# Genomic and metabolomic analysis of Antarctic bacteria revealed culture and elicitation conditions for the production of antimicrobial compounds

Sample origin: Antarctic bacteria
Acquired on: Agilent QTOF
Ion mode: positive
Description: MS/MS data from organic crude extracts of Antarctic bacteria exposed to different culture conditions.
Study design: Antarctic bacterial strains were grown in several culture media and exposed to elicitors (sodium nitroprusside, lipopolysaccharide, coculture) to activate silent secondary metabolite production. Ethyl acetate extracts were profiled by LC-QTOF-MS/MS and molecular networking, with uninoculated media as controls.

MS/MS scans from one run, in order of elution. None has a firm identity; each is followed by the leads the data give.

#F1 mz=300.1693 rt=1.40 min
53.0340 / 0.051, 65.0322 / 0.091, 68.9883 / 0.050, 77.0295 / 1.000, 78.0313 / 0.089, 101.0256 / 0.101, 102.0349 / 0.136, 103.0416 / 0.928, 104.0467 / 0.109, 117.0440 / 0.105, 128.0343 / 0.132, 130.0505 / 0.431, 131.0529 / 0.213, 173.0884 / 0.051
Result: Tentative composition C17H22N3O2+. Another ion of the same compound would help confirm this. (p = 0.51).
Annotated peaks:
- 102.0349 = C7H4N+
- 117.0440 = C7H5N2+

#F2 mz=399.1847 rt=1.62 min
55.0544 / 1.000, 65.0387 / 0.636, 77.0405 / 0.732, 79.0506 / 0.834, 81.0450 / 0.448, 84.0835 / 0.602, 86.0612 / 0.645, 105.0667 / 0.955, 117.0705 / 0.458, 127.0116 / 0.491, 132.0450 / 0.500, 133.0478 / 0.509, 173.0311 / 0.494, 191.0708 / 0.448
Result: Fragments with one fitting formula: 86.0612 C4H8NO+, 81.0450 C4H5N2+, 65.0387 C5H5+, 55.0544 C4H7+.

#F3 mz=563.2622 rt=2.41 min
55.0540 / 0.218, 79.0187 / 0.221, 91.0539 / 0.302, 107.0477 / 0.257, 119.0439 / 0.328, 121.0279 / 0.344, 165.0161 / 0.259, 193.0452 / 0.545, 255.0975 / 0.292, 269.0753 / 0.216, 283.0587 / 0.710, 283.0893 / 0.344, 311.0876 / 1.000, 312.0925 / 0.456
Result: Fragments with one fitting formula: 55.0540 C4H7+.

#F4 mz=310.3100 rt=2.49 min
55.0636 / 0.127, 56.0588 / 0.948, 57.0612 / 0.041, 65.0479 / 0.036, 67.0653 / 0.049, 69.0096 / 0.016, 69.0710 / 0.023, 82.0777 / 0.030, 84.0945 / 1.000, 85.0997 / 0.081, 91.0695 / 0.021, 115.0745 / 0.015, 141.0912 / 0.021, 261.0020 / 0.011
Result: Tentative composition C20H40NO+. Another ion of the same compound would help confirm this. Much of the strong signal is not assigned to this ion.
